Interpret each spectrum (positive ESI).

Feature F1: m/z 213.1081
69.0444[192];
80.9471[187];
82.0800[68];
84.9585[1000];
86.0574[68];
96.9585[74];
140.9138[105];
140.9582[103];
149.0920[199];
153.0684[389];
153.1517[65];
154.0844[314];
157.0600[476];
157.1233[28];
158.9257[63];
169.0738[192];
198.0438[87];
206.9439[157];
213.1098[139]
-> Precursor loses CH2O2 + H2O to 149.0920. RT = 9.4 min

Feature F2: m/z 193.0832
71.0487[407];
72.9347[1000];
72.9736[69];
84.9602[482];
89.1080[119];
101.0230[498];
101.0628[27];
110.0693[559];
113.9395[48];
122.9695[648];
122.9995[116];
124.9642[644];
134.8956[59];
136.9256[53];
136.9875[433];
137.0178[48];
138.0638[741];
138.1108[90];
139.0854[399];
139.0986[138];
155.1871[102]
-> Unassigned. RT = 9.5 min

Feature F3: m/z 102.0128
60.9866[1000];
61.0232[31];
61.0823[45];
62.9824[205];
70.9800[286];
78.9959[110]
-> Likely inorganic or metal-containing ion. Estimated probability 0.80. RT = 9.5 min

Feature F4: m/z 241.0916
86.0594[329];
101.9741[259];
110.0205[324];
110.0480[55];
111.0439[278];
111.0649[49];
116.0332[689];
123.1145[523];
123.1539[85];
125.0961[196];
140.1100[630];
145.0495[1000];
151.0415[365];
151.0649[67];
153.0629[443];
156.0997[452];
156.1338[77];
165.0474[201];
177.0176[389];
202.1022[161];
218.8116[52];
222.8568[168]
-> Not annotated. RT = 9.7 min

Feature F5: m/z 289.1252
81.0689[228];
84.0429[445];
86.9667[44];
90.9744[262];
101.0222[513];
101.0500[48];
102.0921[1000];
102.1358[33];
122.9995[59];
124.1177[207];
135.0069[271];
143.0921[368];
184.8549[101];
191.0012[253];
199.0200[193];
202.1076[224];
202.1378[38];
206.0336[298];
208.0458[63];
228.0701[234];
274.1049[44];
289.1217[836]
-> No confident match or formula. RT = 9.8 min

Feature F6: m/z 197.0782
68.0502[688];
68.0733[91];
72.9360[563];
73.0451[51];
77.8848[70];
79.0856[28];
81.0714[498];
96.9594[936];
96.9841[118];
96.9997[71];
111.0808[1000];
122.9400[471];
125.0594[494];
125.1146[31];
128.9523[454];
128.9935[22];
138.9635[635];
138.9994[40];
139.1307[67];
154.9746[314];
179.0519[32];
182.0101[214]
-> Tentative composition C8H14NaO4+. This scan alone may not settle the call. Some main peaks are unassigned, so the spectrum may be mixed. RT = 9.8 min

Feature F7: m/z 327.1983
85.0651[143] (C5H9O+);
89.0591[1000];
123.1168[309] (C9H15+);
133.0839[77];
136.0602[351];
136.0951[33];
148.9193[166];
181.0470[24];
193.0281[158];
268.0130[45];
309.1265[164]
-> Tentatively Dodecylbenzenesulfonic acid, CCCCCCCCCCCCc1ccc(S(=O)(=O)O)cc1 or a related isomer (C18H30O3S, [M+H]+). Likely class: Benzene and substituted derivatives. Estimated probability 0.67. RT = 9.9 min.
Candidates for C18H30O3S [M+H]+, with the chance of each: Dodecylbenzenesulfonic acid, CCCCCCCCCCCCc1ccc(S(=O)(=O)O)cc1 0.44; 2-dodecylbenzenesulfonic acid, CCCCCCCCCCCCc1ccccc1S(=O)(=O)O 0.08; 4-dodecan-3-ylbenzenesulfonic acid, CCCCCCCCCC(CC)c1ccc(S(=O)(=O)O)cc1 0.03; not listed 0.45

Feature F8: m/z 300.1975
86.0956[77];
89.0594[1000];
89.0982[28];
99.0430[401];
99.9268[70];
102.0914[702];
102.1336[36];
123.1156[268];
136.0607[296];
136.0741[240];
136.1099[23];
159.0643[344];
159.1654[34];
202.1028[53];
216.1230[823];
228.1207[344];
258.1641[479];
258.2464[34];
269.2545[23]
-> Unassigned. RT = 9.9 min

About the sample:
Species: Homo sapiens
Mass spectrometer: 6540 Q-TOF LC/MS
Time: 16 h
Material: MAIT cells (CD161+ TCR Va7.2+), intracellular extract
Treatment: IL-12/IL-18 cytokines
Study: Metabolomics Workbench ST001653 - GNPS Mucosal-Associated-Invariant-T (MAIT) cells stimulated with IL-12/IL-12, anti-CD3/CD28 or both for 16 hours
